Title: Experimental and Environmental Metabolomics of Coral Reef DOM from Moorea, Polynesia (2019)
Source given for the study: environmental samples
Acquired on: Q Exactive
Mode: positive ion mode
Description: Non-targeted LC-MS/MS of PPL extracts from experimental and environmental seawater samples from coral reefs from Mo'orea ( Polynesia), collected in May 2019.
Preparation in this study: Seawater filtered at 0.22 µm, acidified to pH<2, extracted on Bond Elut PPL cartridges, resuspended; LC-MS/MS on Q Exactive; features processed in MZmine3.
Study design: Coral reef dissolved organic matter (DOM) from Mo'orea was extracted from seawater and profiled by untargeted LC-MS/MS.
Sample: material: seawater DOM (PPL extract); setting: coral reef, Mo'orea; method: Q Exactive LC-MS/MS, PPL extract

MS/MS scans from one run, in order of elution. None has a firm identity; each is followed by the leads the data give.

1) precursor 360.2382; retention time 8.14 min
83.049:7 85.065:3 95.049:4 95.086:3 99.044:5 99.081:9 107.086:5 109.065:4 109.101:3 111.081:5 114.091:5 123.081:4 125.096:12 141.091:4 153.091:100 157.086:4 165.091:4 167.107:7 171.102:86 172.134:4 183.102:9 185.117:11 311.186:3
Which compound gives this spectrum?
Likely formula C18H30O6 ([M+NH4]+, ion C18H34NO6+).
Fragment ions: 83.049 C5H7O+; 95.049 C6H7O+; 99.044 C5H7O2+; 99.081 C6H11O+; 107.086 C8H11+; 109.065 C7H9O+; 111.081 C7H11O+; 125.096 C8H13O+; 153.091 C9H13O2+; 157.086 C8H13O3+; 165.091 C10H13O2+; 167.107 C10H15O2+; 171.102 C9H15O3+; 183.102 C10H15O3+; 185.117 C10H17O3+

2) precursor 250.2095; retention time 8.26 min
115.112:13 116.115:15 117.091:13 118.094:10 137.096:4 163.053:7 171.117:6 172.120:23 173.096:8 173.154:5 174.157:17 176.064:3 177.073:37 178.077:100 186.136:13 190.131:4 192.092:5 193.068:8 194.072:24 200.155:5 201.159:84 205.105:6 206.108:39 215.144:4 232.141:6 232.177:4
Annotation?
Best ion formula, uncertain: C13H29O4+. What was isolated is the M+1 isotope of that ion.

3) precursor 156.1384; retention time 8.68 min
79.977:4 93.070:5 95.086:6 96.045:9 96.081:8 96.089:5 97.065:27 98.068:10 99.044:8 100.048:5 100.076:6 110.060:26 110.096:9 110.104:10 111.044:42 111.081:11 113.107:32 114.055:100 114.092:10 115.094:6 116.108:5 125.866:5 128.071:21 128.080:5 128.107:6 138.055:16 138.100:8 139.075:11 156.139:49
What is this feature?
The ion is C9H18NO+. Some main peaks are unassigned, so the spectrum may be mixed.

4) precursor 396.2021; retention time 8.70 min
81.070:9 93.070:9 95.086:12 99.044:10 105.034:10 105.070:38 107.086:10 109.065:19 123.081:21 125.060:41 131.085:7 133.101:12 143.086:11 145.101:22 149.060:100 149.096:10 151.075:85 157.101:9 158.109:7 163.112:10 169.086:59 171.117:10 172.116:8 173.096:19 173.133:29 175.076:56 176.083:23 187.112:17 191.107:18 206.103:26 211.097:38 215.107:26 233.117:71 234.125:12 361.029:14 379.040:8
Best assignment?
Best ion formula, uncertain: C20H30NO7+. A better scan would help confirm this.
Fragment ions: 81.070 C6H9+; 93.070 C7H9+; 95.086 C7H11+; 99.044 C5H7O2+; 105.034 C7H5O+; 105.070 C8H9+; 107.086 C8H11+; 109.065 C7H9O+; 125.060 C7H9O2+; 131.085 C10H11+; 143.086 C11H11+; 145.101 C11H13+; 149.060 C9H9O2+; 151.075 C9H11O2+; 157.101 C12H13+; 163.112 C11H15O+; 169.086 C9H13O3+; 171.117 C13H15+; 173.096 C12H13O+; 173.133 C13H17+; 175.076 C11H11O2+; 176.083 C11H12O2+•; 187.112 C13H15O+; 191.107 C12H15O2+; 206.103 C8H16NO5+; 211.097 C11H15O4+; 215.107 C14H15O2+; 233.117 C14H17O3+; 234.125 C14H18O3+•

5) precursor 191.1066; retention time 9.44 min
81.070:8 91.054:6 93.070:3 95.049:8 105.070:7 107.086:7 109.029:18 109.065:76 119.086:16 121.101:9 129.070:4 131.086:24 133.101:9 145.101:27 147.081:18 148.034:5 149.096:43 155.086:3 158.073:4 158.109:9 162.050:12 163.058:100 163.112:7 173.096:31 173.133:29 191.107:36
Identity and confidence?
The ion is C12H15O2+.
Fragment ions: 81.070 C6H9+; 91.054 C7H7+; 95.049 C6H7O+; 105.070 C8H9+; 107.086 C8H11+; 109.029 C6H5O2+; 109.065 C7H9O+; 119.086 C9H11+; 129.070 C10H9+; 131.086 C10H11+; 145.101 C11H13+; 147.081 C10H11O+; 163.112 C11H15O+; 173.096 C12H13O+; 191.107 C12H15O2+ (precursor)

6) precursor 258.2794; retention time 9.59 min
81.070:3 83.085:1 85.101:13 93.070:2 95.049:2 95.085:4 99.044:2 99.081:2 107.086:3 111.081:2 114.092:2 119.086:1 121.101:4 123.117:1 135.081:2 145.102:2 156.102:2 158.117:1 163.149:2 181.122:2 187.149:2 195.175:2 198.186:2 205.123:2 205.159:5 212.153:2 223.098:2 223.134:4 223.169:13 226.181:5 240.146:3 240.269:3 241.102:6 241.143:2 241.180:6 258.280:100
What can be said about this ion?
Best ion formula, uncertain: C16H36NO+.

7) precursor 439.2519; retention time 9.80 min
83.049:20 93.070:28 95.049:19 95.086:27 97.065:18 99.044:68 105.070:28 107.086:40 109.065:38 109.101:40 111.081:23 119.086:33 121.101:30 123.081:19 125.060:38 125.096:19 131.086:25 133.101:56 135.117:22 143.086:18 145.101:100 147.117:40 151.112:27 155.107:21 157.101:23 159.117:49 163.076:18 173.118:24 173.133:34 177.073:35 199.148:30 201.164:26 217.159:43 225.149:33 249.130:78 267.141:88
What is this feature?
Best ion formula, uncertain: C23H36NO7+. What was isolated is the M+1 isotope of that ion.

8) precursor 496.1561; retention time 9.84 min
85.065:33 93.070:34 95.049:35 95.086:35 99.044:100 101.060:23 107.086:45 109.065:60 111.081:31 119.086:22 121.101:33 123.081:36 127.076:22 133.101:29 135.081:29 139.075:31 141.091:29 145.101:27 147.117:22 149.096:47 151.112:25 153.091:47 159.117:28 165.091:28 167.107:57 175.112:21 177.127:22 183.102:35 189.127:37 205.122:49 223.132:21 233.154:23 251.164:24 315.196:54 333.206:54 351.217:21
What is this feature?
By mass alone: 167.107 C10H15O2+, 165.091 C10H13O2+, 159.117 C12H15+, 153.091 C9H13O2+, 151.112 C10H15O+, 147.117 C11H15+, 145.101 C11H13+, 141.091 C8H13O2+, 139.075 C8H11O2+, 127.076 C7H11O2+, 119.086 C9H11+, 111.081 C7H11O+, 109.065 C7H9O+, 107.086 C8H11+, 101.060 C5H9O2+, 99.044 C5H7O2+, 95.086 C7H11+, 95.049 C6H7O+, 93.070 C7H9+, 85.065 C5H9O+. No formula scored well. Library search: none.

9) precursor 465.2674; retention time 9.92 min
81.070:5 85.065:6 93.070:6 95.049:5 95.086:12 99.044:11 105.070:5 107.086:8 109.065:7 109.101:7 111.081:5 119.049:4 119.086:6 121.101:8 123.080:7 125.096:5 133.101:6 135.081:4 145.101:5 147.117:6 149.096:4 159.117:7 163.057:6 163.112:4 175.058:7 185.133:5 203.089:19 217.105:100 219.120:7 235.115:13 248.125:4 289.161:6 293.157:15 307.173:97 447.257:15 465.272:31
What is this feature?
Losses from the precursor: H2O to 447.257. Tentative formulas, best first: C26H41O5S+ 0.63. If C26H41O5S+: peaks explained: 447.257 C26H39O4S+, 307.173 C18H27O2S+, 293.157 C17H25O2S+, 289.161 C18H25OS+, 235.115 C14H19OS+, 219.120 C14H19S+, 217.105 C14H17S+, 203.089 C13H15S+, 185.133 C14H17+, 175.058 C11H11S+, 163.112 C11H15O+, 163.057 C10H11S+, 159.117 C12H15+, 147.117 C11H15+, 145.101 C11H13+, 125.096 C8H13O+, 119.086 C9H11+, 119.049 C8H7O+, 111.081 C7H11O+, 109.101 C8H13+, 109.065 C7H9O+, 107.086 C8H11+, 105.070 C8H9+, 99.044 C5H7O2+, 95.086 C7H11+, 95.049 C6H7O+, 93.070 C7H9+, 85.065 C5H9O+, 81.070 C6H9+. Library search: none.

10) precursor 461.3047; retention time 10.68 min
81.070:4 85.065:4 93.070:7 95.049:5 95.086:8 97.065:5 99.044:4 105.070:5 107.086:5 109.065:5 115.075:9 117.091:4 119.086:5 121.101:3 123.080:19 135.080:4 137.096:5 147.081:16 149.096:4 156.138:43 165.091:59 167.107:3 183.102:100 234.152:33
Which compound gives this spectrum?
Best ion formula, uncertain: C23H45N2O5S+. Another ion of the same compound would help confirm this.
Fragment ions: 81.070 C6H9+; 93.070 C7H9+; 95.049 C6H7O+; 95.086 C7H11+; 97.065 C6H9O+; 105.070 C8H9+; 107.086 C8H11+; 109.065 C7H9O+; 115.075 C6H11O2+; 117.091 C6H13O2+; 119.086 C9H11+; 137.096 C9H13O+; 147.081 C10H11O+; 156.138 C9H18NO+; 165.091 C10H13O2+; 183.102 C10H15O3+; 234.152 C11H24NO2S+

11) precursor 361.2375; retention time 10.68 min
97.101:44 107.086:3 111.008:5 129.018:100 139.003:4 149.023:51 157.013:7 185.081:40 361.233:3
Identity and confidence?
The ion is C22H33O4+. A better scan would help confirm this.
Fragment ions: 97.101 C7H13+; 111.008 C5H3O3+; 129.018 C5H5O4+; 149.023 C8H5O3+; 185.081 C9H13O4+

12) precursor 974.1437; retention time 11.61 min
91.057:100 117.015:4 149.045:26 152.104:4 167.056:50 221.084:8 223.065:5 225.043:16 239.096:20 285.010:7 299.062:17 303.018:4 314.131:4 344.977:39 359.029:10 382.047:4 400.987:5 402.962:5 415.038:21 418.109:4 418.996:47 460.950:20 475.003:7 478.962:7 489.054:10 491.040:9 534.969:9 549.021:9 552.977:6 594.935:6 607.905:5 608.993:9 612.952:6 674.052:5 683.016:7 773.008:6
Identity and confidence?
Likely siloxane background ion.

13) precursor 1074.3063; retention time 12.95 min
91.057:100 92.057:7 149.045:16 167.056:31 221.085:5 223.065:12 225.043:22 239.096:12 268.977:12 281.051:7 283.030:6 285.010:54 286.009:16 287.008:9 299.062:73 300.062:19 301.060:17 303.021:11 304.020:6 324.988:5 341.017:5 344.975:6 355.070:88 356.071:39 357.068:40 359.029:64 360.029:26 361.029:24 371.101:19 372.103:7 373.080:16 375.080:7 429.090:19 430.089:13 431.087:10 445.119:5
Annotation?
Likely siloxane background ion.
